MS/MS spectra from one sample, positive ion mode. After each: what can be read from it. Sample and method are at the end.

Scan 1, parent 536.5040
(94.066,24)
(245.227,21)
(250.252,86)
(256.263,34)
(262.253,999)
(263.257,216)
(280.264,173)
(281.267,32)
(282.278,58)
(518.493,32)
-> A weak lead: Cer 34:2;O2, C34H65NO3, [M+H]+. (p = 0.54). It comes off at 11.0 min.
Peaks: 250.252: C17H32N+; 262.253: C18H32N+; 280.264: C18H34NO+; 282.278: C18H36NO+

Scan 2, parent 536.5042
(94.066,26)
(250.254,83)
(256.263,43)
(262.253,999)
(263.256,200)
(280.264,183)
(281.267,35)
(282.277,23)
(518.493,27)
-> A weak lead: Cer 34:2;O2, C34H65NO3, [M+H]+. (p = 0.54). It comes off at 11.0 min.
Peaks: 250.254: C17H32N+; 256.263: C16H34NO+; 262.253: C18H32N+; 280.264: C18H34NO+

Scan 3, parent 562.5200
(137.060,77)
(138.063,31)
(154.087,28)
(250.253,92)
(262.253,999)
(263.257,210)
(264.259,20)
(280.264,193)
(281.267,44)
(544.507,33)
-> Probably Cer 36:3;O2, C36H67NO3, as [M+H]+. (p = 0.77). It comes off at 11.0 min.
Peaks: 137.060: C8H9O2+; 250.253: C17H32N+; 262.253: C18H32N+; 280.264: C18H34NO+

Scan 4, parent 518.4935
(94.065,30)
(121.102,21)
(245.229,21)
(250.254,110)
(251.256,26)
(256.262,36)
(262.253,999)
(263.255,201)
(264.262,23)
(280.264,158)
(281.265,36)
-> A weak lead: Cer 34:2;O2, C34H65NO3, [M+H-H2O]+. A better scan would help confirm this. (p = 0.62). It comes off at 11.0 min.
Peaks: 262.253: C18H32N+; 280.264: C18H34NO+

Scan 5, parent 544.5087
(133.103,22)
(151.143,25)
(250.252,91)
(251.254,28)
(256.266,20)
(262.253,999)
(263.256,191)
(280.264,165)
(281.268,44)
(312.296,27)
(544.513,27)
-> Ranked ion formulas (unconfirmed): C36H66NO2+ 0.74. The first would be C36H65NO2 as [M+H]+. If C36H66NO2+: peaks explained: 280.264 C18H34NO+, 262.253 C18H32N+, 250.252 C17H32N+. It comes off at 11.0 min.

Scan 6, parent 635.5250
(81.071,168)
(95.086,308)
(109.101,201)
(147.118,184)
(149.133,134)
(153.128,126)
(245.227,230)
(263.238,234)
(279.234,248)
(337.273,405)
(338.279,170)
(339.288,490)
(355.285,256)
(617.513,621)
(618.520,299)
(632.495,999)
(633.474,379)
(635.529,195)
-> Ion formula C39H71O6+; adduct and structure open. (p = 0.99). It comes off at 11.2 min.
Peaks: 81.071: C6H9+; 95.086: C7H11+; 109.101: C8H13+; 147.118: C11H15+; 149.133: C11H17+; 153.128: C10H17O+; 245.227: C18H29+; 263.238: C18H31O+; 337.273: C21H37O3+; 355.285: C21H39O4+; 617.513: C39H69O5+ (H2O lost); 618.520: C39H70O5+•; 635.529: C39H71O6+ precursor

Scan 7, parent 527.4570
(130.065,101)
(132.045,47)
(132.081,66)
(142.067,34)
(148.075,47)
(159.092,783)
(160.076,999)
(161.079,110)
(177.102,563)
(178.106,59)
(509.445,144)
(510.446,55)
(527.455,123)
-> Likely N-lignoceroyl-5-hydroxytryptamide, CCCCCCCCCCCCCCCCCCCCCCCC(=O)NCCc1c[nH]c2ccc(O)cc12 or a close isomer (C34H58N2O2, [M+H]+). Likely class: Indoles and derivatives. (p = 0.79). It comes off at 11.2 min.
Peaks: 130.065: C9H8N+; 132.045: C8H6NO+; 132.081: C9H10N+; 148.075: C9H10NO+; 159.092: C10H11N2+; 160.076: C10H10NO+; 177.102: C10H13N2O+; 509.445: C34H57N2O+ (H2O lost)
Structure candidates for C34H58N2O2 [M+H]+, most likely first: N-lignoceroyl-5-hydroxytryptamide, CCCCCCCCCCCCCCCCCCCCCCCC(=O)NCCc1c[nH]c2ccc(O)cc12: 0.79; none of these: 0.21

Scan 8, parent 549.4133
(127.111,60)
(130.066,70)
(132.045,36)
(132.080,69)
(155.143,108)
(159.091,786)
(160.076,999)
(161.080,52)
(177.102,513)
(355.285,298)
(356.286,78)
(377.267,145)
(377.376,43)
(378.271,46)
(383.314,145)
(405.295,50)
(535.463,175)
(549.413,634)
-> Ion formula C31H58NaO6+; adduct and structure open. A better scan would help confirm this. Some main peaks are unassigned, so the spectrum may be mixed. It comes off at 11.2 min.

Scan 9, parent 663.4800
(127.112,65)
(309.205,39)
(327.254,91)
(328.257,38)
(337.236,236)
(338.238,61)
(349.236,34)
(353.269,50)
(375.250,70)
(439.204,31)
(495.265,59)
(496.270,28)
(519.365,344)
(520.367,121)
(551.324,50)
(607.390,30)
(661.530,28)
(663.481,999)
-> Likely formula C37H68O8 ([M+Na]+, ion C37H68NaO8+). (p = 0.89). It comes off at 11.3 min.
Peaks: 127.112: C8H15O+; 327.254: C19H35O4+; 337.236: C18H34NaO4+; 349.236: C19H34NaO4+; 353.269: C21H37O4+; 375.250: C21H36NaO4+; 519.365: C29H52NaO6+; 663.481: C37H68NaO8+ precursor

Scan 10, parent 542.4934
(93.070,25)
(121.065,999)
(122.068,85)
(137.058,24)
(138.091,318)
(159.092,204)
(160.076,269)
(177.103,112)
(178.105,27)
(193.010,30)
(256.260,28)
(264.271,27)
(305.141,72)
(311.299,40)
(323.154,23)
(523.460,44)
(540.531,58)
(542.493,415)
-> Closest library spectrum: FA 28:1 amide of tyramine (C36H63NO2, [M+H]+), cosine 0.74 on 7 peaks; too weak to name it. Ranked ion formulas (unconfirmed): C36H64NO2+ 0.49. By mass alone: 159.092 C10H11N2+, 138.091 C8H12NO+, 121.065 C8H9O+. Often a marker: 159.092 (tryptophan immonium); isomers are possible. It comes off at 11.4 min.

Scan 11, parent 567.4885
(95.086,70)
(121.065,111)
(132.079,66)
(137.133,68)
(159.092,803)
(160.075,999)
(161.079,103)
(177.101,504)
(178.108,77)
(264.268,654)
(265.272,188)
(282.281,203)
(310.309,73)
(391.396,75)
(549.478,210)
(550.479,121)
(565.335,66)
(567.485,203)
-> Ranked ion formulas (unconfirmed): C37H63N2O2+ 0.89. The first would be C37H62N2O2 as [M+H]+. If C37H63N2O2+: assigned ions: 549.478 C37H61N2O+, 264.268 C18H34N+, 177.101 C10H13N2O+, 160.075 C10H10NO+, 159.092 C10H11N2+, 137.133 C10H17+, 121.065 C8H9O+, 95.086 C7H11+. Neutral losses: H2O to 549.478. It comes off at 11.4 min.

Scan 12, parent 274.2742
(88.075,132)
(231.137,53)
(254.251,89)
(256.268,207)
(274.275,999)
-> Ion formula C16H36NO2+; adduct and structure open. It comes off at 11.5 min.

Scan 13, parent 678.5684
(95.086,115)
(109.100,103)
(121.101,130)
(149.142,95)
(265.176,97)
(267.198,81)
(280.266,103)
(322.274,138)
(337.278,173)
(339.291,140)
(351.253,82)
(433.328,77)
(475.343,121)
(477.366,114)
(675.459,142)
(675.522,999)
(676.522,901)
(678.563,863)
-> By mass alone: 121.101 C9H13+, 95.086 C7H11+. It comes off at 11.6 min.

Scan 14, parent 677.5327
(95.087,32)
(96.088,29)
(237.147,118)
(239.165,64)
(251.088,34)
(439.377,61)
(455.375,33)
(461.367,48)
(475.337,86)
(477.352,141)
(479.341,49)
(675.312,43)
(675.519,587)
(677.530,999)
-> Ion formula probably C39H74NaO7+. It comes off at 11.7 min.

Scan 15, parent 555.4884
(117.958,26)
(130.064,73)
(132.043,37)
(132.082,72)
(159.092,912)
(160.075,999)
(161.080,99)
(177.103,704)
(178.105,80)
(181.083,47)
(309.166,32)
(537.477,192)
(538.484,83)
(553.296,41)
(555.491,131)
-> Likely N-[2-(5-hydroxy-1H-indol-3-yl)ethyl]hexacosanamide, CCCCCCCCCCCCCCCCCCCCCCCCCC(=O)NCCc1c[nH]c2ccc(O)cc12 or a close isomer (C36H62N2O2, [M+H]+). Likely class: Indoles and derivatives. (p = 0.77). It comes off at 11.7 min.
Peaks: 132.082: C9H10N+; 159.092: C10H11N2+; 160.075: C10H10NO+; 177.103: C10H13N2O+; 537.477: C36H61N2O+ (H2O lost); 555.491: C36H63N2O2+ precursor
Structure candidates for C36H62N2O2 [M+H]+, most likely first: N-[2-(5-hydroxy-1H-indol-3-yl)ethyl]hexacosanamide, CCCCCCCCCCCCCCCCCCCCCCCCCC(=O)NCCc1c[nH]c2ccc(O)cc12: 0.77; none of these: 0.23

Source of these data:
Source given for the study: food metagenome
MS platform: maXis
Preparation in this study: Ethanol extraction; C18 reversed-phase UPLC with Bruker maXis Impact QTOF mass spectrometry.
Method: C18 RP-UPLC, Bruker maXis Impact QTOF
Extract: ethanol
Material: food
Title: ONR - Human Diet - QTOF
